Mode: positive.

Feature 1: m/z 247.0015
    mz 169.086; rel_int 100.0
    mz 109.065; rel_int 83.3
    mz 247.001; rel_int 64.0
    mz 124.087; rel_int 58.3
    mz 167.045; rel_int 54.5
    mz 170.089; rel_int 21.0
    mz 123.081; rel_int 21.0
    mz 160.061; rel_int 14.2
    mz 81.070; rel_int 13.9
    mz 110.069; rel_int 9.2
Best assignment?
Losses from the precursor: SO3 to 167.045. No formula scored well. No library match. RT 4.1 min.

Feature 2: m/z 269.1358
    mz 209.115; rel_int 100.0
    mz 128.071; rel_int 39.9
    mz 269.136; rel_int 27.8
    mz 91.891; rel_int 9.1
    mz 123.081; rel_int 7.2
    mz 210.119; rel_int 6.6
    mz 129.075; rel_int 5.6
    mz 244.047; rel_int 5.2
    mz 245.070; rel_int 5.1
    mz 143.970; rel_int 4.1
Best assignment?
Best ion formula, uncertain: C12H22NaO5+. This scan alone may not settle the call. Confidence 0.79. RT 4.0 min.
Annotated peaks: 123.081 C8H11O+; 209.115 C10H18NaO3+ (C2H4O2 lost); 269.136 precursor

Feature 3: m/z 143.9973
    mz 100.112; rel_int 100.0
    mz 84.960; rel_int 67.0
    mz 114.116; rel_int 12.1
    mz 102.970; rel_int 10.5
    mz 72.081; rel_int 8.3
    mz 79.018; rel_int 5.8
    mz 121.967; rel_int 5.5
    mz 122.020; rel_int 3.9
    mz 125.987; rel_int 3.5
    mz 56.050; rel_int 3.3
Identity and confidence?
Fragments with one fitting formula: 79.018 C5H3O+. No formula scored well. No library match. RT 4.0 min.

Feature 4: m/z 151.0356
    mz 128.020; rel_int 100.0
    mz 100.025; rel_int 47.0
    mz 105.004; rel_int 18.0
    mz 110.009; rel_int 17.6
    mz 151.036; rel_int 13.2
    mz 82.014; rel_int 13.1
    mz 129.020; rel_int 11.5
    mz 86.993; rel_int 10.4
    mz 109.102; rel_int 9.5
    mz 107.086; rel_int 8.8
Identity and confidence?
Probably not a sample metabolite as such: magnesium adduct ion, MgC5H7N2O2+. Confidence 0.79. RT 4.1 min.

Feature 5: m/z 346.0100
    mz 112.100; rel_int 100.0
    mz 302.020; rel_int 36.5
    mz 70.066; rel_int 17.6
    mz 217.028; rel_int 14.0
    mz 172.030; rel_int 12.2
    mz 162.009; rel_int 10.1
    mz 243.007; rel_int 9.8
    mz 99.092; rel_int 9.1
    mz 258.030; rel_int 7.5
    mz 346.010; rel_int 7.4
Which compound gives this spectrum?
Losses from the precursor: CO2 to 302.020. Fragments with one fitting formula: 99.092 C5H11N2+, 70.066 C4H8N+. Often a marker: 70.066 (proline immonium); isomers are possible. No formula scored well. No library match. RT 4.0 min.

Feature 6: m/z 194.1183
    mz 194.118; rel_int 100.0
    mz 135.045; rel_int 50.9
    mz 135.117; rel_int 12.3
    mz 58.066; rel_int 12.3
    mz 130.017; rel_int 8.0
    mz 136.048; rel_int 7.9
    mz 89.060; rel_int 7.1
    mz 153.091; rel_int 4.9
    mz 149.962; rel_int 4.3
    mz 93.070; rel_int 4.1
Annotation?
Best ion formula, uncertain: C11H16NO2+. Confidence 0.62. RT 3.9 min.
Chance of each structure: 0.34 (3-carboxyphenyl)methyl-trimethylazanium, C[N+](C)(C)Cc1cccc(C(=O)O)c1 as [M]+; 0.12 (4-carboxyphenyl)methyl-trimethylazanium, C[N+](C)(C)Cc1ccc(C(=O)O)cc1 as [M]+; 0.05 1,3-Benzodioxolylbutanamine, CCC(N)Cc1ccc2c(c1)OCO2 as [M+H]+; 0.49 not listed
Annotated peaks: 58.066 C3H8N+; 93.070 C7H9+; 135.045 C8H7O2+ (C3H9N lost); 135.117 C10H15+ (CHNO2 lost); 153.091 C9H13O2+ (C2H3N lost); 194.118 precursor

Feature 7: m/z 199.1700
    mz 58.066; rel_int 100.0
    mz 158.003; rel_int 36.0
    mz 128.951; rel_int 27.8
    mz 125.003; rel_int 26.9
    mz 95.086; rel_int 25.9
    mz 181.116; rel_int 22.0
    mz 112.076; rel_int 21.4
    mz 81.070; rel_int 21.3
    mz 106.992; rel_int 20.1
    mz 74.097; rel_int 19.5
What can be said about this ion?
Ion formula C12H23O2+; adduct and structure open. This scan alone may not settle the call. Much of the strong signal is not assigned to this ion. RT 4.0 min.

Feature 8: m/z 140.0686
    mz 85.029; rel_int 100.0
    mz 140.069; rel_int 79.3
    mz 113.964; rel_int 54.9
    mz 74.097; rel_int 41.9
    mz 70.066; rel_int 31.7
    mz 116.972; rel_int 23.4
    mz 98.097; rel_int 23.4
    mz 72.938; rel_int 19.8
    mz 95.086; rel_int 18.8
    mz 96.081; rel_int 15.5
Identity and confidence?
Fragments with one fitting formula: 70.066 C4H8N+. Often a marker: 70.066 (proline immonium); isomers are possible. No formula scored well. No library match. RT 4.0 min.

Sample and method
Species: Rattus norvegicus
Mass spectrometer: Q Exactive
Sex: male
Study: Nicotine Feeding Response Metabolomics
Tags: nicotine, untargetted metabolomics
